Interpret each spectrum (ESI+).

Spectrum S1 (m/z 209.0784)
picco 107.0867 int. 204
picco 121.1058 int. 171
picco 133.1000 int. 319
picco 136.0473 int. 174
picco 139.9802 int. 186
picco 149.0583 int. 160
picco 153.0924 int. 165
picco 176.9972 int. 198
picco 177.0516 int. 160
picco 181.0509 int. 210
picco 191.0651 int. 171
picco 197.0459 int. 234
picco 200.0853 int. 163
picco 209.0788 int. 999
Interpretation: Losses from the precursor: CH4O to 177.0516. No formula scored well. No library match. RT = 47 s

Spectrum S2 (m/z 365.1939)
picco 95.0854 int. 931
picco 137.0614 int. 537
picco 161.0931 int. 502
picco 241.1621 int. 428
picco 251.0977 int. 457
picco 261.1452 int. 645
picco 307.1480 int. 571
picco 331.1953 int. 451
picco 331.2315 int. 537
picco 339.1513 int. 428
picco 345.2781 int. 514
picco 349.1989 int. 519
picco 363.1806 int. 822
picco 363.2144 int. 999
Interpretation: Tentative composition C18H30NaO6+. Some main peaks are unassigned, so the spectrum may be mixed. RT = 290 s

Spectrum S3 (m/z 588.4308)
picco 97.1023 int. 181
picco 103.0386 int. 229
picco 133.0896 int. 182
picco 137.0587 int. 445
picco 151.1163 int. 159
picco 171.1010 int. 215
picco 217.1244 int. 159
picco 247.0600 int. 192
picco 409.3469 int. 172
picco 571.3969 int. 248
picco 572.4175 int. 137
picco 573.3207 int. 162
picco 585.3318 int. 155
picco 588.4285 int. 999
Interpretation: Small ions: 103.0386 C4H7O3+. No formula scored well. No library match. RT = 336 s

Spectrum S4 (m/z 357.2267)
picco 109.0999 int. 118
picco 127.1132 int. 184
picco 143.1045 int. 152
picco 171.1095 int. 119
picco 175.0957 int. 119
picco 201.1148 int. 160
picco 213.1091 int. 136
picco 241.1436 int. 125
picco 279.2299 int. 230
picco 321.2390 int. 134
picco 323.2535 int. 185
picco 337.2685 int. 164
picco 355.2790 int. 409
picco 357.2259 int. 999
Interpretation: No formula scored well. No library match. RT = 337 s

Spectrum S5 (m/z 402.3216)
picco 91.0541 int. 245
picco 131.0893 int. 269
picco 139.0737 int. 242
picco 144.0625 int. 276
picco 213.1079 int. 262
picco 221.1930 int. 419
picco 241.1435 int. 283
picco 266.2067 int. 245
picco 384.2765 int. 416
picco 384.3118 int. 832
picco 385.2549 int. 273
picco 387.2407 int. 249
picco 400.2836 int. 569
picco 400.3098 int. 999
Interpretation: Tentative composition C22H44NO5+. Some main peaks are unassigned, so the spectrum may be mixed. RT = 369 s

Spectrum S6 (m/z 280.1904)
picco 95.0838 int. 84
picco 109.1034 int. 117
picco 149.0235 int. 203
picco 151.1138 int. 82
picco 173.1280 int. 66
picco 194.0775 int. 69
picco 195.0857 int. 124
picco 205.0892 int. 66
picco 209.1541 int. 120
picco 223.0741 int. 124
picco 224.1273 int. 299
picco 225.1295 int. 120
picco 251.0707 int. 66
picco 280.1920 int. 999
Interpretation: Tentative composition C16H26NO3+. RT = 370 s

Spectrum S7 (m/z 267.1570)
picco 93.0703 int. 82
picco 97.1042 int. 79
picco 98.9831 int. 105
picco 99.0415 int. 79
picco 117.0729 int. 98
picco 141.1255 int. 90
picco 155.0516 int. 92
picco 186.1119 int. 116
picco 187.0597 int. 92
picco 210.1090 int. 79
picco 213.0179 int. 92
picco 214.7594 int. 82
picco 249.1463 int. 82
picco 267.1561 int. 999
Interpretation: Tentative composition C13H24NaO4+. The call may need more than this one scan. RT = 451 s

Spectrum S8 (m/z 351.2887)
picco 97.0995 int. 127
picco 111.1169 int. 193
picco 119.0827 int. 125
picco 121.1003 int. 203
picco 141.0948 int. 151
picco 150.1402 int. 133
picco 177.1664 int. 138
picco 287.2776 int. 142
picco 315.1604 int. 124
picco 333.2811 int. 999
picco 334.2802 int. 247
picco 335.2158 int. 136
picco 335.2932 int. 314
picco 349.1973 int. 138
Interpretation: Tentative composition C22H39O3+. RT = 458 s

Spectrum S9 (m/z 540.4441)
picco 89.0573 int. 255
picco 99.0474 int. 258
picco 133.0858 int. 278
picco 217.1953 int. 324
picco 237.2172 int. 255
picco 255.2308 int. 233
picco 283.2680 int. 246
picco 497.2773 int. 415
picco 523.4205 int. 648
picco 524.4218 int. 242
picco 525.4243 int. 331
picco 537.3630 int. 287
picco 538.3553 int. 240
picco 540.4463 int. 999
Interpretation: Tentative composition C28H62NO8+. This scan alone may not settle the call. RT = 459 s

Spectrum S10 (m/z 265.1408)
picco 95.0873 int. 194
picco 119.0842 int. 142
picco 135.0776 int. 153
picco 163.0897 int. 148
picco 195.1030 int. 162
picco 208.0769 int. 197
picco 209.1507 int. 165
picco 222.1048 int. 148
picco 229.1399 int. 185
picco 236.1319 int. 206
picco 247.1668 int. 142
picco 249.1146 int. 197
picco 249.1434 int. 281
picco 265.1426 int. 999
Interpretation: No formula scored well. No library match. RT = 553 s

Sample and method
Listed for the study as a whole: Homo sapiens, environmental samples
Acquired on: maXis
Preparation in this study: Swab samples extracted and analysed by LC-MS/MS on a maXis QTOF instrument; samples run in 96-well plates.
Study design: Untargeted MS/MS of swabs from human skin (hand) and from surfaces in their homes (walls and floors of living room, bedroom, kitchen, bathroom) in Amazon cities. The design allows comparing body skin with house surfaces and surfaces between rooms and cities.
Sample metadata: material: house wall surface
Study: Amazon skin and environmental samples
Accession: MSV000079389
